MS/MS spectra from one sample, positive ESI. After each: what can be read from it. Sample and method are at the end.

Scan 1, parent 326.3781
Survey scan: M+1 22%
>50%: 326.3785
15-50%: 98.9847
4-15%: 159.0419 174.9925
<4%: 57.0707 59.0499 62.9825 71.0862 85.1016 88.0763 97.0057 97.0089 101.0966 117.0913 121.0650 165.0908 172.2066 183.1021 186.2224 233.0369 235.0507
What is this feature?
Ion formula probably C22H48N+. This spectrum alone may not be enough to confirm it. RT = 851 s Collision energy 27.5.

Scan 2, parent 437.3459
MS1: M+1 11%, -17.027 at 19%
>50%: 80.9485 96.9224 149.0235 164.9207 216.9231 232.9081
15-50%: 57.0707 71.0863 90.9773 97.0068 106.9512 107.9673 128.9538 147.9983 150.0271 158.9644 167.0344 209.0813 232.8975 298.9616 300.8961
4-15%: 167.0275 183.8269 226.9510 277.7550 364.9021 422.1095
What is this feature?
Composition C26H46NO4+; not identified further. The selected precursor is its M+1 isotope peak. RT = 851 s Collision energy 27.5.

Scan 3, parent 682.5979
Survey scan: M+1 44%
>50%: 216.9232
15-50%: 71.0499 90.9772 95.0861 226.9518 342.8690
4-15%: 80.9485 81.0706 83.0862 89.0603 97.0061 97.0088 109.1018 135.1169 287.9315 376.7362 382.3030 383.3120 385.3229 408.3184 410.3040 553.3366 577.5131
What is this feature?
Reads as inorganic or metal-containing ion. This scan alone may not settle the call. RT = 852 s Collision energy 27.5.

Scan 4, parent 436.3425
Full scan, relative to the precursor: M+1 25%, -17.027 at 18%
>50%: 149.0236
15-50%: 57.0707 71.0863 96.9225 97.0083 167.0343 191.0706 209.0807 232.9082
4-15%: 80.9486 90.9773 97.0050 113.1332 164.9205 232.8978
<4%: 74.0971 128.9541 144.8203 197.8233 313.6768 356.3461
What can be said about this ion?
[M+NH4]+ of C26H42O4; a weak lead is Diisononyl phthalate, CC(C)CCCCCCOC(=O)c1ccccc1C(=O)OCCCCCCC(C)C or something close to it. Class: Benzene and substituted derivatives. RT = 852 s Collision energy 27.5.
Peak formulas, by exact mass: 209.0807 = C11H13O4+; 191.0706 = C11H11O3+; 167.0343 = C8H7O4+; 149.0236 = C8H5O3+; 113.1332 = C8H17+; 71.0863 = C5H11+; 57.0707 = C4H9+
Chance of each structure for C26H42O4 [M+NH4]+: Diisononyl phthalate, CC(C)CCCCCCOC(=O)c1ccccc1C(=O)OCCCCCCC(C)C 26%; 3-O-pentadecyl 1-O-propyl benzene-1,3-dicarboxylate, CCCCCCCCCCCCCCCOC(=O)c1cccc(C(=O)OCCC)c1 3%; Dinonyl phthalate, CCCCCCCCCOC(=O)c1ccccc1C(=O)OCCCCCCCCC 3%; Octyl decyl phthalate, CCCCCCCCCCOC(=O)c1ccccc1C(=O)OCCCCCCCC 3%; other 65%

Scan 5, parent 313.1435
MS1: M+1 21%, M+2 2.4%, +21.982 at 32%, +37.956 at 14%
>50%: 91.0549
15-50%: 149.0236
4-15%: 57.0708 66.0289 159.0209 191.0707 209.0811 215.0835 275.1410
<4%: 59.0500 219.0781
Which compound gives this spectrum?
Likely Benzyl butyl phthalate, CCCCOC(=O)c1ccccc1C(=O)OCc1ccccc1 or a close isomer (C19H20O4, [M+H]+). Class: Benzene and substituted derivatives. RT = 852 s Collision energy 27.5.
Peak formulas, by exact mass: 209.0811 = C11H13O4+; 191.0707 = C11H11O3+; 149.0236 = C8H5O3+; 91.0549 = C7H7+; 57.0708 = C4H9+
Chance of each structure for C19H20O4 [M+H]+: Benzyl butyl phthalate, CCCCOC(=O)c1ccccc1C(=O)OCc1ccccc1 83%; other 17%

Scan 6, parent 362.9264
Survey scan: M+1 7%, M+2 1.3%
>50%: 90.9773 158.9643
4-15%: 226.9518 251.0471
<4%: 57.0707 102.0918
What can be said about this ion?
Reads as salt cluster ion (C5H5O10Na6+). RT = 853 s Collision energy 27.5.

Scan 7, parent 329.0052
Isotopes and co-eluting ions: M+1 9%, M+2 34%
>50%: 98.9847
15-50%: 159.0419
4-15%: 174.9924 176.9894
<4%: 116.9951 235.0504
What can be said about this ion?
Ion formula probably C9H19Cl3O4P+. The selected precursor is its M+2 isotope peak. RT = 853 s Collision energy 27.5.

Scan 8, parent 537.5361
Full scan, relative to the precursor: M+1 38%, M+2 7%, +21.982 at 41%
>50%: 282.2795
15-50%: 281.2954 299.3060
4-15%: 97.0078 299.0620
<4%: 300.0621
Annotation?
Likely N-[2-(hexadecanoylamino)ethyl]hexadecanamide, CCCCCCCCCCCCCCCC(=O)NCCNC(=O)CCCCCCCCCCCCCCC or a close isomer (C34H68N2O2, [M+H]+). Class: Fatty Acyls. RT = 853 s Collision energy 27.5.
Peak formulas, by exact mass: 299.3060 = C18H39N2O+; 282.2795 = C18H36NO+; 281.2954 = C18H37N2+
Chance of each structure for C34H68N2O2 [M+H]+: N-[2-(hexadecanoylamino)ethyl]hexadecanamide, CCCCCCCCCCCCCCCC(=O)NCCNC(=O)CCCCCCCCCCCCCCC 73%; 2-hexyl-N-[2-(2-hexyldecanoylamino)ethyl]decanamide, CCCCCCCCC(CCCCCC)C(=O)NCCNC(=O)C(CCCCCC)CCCCCCCC 4%; other 23%

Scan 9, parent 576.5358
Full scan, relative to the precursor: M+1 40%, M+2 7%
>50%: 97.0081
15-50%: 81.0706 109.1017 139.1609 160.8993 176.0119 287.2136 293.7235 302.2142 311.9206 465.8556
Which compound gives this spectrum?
Ion formula probably C37H70NO3+. This scan alone may not settle the call. Much of the strong signal is not assigned to this ion. RT = 853 s Collision energy 27.5.

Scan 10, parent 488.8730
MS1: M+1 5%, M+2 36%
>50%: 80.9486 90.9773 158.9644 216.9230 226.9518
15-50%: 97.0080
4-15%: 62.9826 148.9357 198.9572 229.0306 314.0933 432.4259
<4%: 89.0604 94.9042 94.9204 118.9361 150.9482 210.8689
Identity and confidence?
Reads as inorganic or metal-containing ion. RT = 854 s Collision energy 27.5.

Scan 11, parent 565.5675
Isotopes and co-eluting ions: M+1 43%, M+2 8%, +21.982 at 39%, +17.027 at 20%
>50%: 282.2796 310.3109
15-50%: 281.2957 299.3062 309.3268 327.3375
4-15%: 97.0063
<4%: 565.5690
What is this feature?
Likely N-[2-(hexadecanoylamino)ethyl]octadecanamide, CCCCCCCCCCCCCCCCCC(=O)NCCNC(=O)CCCCCCCCCCCCCCC or a close isomer (C36H72N2O2, [M+H]+). RT = 855 s Collision energy 27.5.
Peak formulas, by exact mass: 565.5690 = C36H73N2O2+ (precursor); 327.3375 = C20H43N2O+; 310.3109 = C20H40NO+; 309.3268 = C20H41N2+; 299.3062 = C18H39N2O+; 282.2796 = C18H36NO+; 281.2957 = C18H37N2+
Chance of each structure for C36H72N2O2 [M+H]+: N-[2-(hexadecanoylamino)ethyl]octadecanamide, CCCCCCCCCCCCCCCCCC(=O)NCCNC(=O)CCCCCCCCCCCCCCC 73%; other 27%

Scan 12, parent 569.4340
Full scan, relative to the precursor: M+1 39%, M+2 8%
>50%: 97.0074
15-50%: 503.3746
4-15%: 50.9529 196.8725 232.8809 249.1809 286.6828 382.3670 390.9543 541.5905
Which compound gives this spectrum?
Composition C35H62KO3+; not identified further. Another ion of the same compound would help confirm this. Much of the strong signal is not assigned to this ion. RT = 855 s Collision energy 27.5.

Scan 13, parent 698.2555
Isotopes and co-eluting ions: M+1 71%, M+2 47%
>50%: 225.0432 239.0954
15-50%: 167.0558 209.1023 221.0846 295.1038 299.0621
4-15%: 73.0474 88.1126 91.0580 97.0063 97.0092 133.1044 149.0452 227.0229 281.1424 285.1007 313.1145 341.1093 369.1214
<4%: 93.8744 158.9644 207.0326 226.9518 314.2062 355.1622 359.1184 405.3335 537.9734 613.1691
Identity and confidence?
Reads as siloxane background ion. RT = 855 s Collision energy 27.5.

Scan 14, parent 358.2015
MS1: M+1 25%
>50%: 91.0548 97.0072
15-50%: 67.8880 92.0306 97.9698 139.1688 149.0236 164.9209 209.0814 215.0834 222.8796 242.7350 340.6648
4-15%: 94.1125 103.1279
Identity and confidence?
Ion formula probably C21H28NO4+. This scan alone may not settle the call. Much of the strong signal is not assigned to this ion. RT = 856 s Collision energy 27.5.

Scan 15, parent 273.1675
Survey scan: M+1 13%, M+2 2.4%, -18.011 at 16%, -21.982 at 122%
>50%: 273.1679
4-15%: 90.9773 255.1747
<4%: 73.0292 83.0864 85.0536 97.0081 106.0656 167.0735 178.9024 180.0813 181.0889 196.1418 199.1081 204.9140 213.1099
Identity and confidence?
Composition C12H26NaO5+; not identified further. Another ion of the same compound would help confirm this. RT = 856 s Collision energy 27.5.

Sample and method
Source: Homo sapiens
Acquired on: Thermo Q Exactive Orbitrap
Extract: hexane phase
Material: Adipocyte spheroids
Method: hexane phase; reversed phase C18; positive mode
Treatment: adipogenic differentiation cocktail
Strain: TERT-hWA
Time: day 19
Study: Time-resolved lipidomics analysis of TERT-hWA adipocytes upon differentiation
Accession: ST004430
